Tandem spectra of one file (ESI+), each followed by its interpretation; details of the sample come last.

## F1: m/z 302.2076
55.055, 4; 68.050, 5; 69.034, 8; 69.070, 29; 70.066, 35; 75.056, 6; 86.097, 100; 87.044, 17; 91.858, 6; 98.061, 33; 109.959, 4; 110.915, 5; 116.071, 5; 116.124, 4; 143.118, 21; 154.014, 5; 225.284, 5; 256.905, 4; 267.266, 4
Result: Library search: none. No formula scored well. By mass alone: 143.118 C7H15N2O+, 116.071 C5H10NO2+, 98.061 C5H8NO+, 87.044 C4H7O2+, 86.097 C5H12N+, 75.056 C2H7N2O+, 69.070 C5H9+, 69.034 C4H5O+. Eluted at 13.5 min.

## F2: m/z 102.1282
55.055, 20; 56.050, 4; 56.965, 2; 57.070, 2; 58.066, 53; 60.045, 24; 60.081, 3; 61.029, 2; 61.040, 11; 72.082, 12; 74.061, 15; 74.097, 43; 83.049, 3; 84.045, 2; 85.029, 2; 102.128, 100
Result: Tentatively Triethylamine, CCN(CC)CC (C6H15N, [M+H]+). Eluted at 13.5 min.
Annotated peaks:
- 55.055: C4H7+
- 58.066: C3H8N+
- 60.081: C3H10N+
- 72.082: C4H10N+
- 74.097: C4H12N+
- 102.128: C6H16N+ precursor
Candidates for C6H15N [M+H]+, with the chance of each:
- Triethylamine, CCN(CC)CC, p=0.57
- not listed, p=0.43

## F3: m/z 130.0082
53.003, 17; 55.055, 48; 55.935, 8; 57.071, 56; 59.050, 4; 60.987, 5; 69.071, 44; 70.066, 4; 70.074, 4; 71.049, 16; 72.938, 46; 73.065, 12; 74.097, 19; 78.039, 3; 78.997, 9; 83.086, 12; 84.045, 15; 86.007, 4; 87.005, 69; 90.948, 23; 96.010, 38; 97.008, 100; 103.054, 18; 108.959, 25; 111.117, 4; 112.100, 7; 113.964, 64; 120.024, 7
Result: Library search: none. No formula scored well. Eluted at 13.5 min.

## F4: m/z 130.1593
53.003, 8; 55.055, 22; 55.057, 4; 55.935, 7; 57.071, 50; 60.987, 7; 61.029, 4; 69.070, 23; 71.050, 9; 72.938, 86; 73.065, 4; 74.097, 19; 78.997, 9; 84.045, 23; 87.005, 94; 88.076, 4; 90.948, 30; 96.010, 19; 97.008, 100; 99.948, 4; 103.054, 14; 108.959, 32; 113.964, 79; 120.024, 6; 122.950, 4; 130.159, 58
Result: Best ion formula, uncertain: C8H20N+. This spectrum alone may not be enough to confirm it. Some main peaks are unassigned, so the spectrum may be mixed. Eluted at 13.5 min.

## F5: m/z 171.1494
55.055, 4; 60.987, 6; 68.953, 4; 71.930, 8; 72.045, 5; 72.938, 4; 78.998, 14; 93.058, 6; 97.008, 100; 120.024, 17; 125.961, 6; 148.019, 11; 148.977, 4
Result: Best ion formula, uncertain: C9H19N2O+. This spectrum alone may not be enough to confirm it. Some main peaks are unassigned, so the spectrum may be mixed. Eluted at 13.5 min.

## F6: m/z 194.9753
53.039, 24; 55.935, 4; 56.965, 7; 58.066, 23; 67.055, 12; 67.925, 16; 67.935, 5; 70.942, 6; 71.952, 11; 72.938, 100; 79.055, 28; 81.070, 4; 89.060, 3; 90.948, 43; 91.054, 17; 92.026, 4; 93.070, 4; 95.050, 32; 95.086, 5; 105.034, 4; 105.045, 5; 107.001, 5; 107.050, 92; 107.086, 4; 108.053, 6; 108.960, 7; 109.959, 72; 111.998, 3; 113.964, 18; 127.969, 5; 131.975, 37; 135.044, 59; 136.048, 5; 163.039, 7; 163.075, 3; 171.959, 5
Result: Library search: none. No formula scored well. Eluted at 13.6 min.

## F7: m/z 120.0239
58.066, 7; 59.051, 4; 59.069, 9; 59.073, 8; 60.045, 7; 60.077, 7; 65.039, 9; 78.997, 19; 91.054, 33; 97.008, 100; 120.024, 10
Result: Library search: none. No formula scored well. By mass alone: 60.045 C2H6NO+. Eluted at 13.6 min.

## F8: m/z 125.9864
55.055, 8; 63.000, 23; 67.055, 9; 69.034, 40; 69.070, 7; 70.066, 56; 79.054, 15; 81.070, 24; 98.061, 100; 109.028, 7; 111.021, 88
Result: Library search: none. No formula scored well. Eluted at 13.6 min.

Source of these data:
MS platform: Thermo-Fisher Q-Orbitrap MS/MS
Preparation in this study: UHPLC-Q-Exactive Orbitrap MS/MS of Chinese medicine extracts.
Title: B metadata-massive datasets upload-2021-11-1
